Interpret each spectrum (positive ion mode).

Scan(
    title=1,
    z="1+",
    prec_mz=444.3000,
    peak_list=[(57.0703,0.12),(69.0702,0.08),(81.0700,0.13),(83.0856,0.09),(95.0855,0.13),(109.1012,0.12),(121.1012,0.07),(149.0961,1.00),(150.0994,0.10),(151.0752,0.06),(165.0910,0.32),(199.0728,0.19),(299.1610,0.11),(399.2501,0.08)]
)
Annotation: Small ions: 121.1012 C9H13+, 109.1012 C8H13+, 95.0855 C7H11+, 83.0856 C6H11+, 81.0700 C6H9+, 69.0702 C5H9+, 57.0703 C4H9+. No formula scored well. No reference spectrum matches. Retention 317 s.

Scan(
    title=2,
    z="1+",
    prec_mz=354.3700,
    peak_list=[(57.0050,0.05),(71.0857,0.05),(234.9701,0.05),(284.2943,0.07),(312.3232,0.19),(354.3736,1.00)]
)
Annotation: Losses from the precursor: C3H6 to 312.3232. Small ions: 71.0857 C5H11+. No formula scored well. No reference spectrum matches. Retention 371 s.

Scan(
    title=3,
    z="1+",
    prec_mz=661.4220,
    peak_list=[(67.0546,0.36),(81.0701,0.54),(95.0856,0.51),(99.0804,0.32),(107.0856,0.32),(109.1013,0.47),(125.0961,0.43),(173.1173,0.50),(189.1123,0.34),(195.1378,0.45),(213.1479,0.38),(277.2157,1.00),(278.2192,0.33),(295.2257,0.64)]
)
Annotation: Small ions: 109.1013 C8H13+, 107.0856 C8H11+, 95.0856 C7H11+, 81.0701 C6H9+, 67.0546 C5H7+. No formula scored well. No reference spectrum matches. Retention 301 s.

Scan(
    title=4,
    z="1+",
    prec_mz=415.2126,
    peak_list=[(69.0702,0.04,"C5H9+"),(73.0286,0.06,"C3H5O2+"),(81.0701,0.04),(89.0600,0.07),(95.0856,0.06,"C7H11+"),(107.0856,0.05,"C8H11+"),(109.1012,0.07,"C8H13+"),(111.0805,0.18,"C7H11O+"),(119.0856,1.00,"C9H11+"),(120.0890,0.10),(133.0859,0.04),(135.0806,0.06,"C9H11O+"),(151.0755,0.04),(287.2728,0.05)]
)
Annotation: Tentatively Austinoneol, C=C1C2(C)CC3=C(C)C4(C=CC(=O)OC4(C)C)CCC3(C)C1(C(=O)OC)C(=O)C2O or a related isomer (C24H30O6, [M+H]+). Confidence 0.58. Retention 346 s.
Chance of each structure for C24H30O6 [M+H]+: Austinoneol, C=C1C2(C)CC3=C(C)C4(C=CC(=O)OC4(C)C)CCC3(C)C1(C(=O)OC)C(=O)C2O, p=0.45 | Dimethyldibenzylidene sorbitol, Cc1ccc(C2OC3COC(c4ccc(C)c(C)c4)OC3C(C(O)CO)O2)cc1C, p=0.09 | something else, p=0.46

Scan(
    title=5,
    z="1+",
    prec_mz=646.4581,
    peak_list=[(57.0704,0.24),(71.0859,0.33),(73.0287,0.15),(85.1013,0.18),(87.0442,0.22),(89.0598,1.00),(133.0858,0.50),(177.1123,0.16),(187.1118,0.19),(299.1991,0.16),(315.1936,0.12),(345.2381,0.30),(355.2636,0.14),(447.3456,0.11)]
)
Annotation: Small ions: 89.0598 C4H9O2+, 87.0442 C4H7O2+, 85.1013 C6H13+, 73.0287 C3H5O2+, 71.0859 C5H11+, 57.0704 C4H9+. No formula scored well. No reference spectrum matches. Retention 323 s.

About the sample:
Species: Rattus norvegicus
Acquired on: Q Exactive
Preparation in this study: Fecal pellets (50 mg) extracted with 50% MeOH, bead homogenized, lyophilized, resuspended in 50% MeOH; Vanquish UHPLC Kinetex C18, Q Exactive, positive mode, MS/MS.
Sample metadata: material: feces
Data set: ONR RatStudy
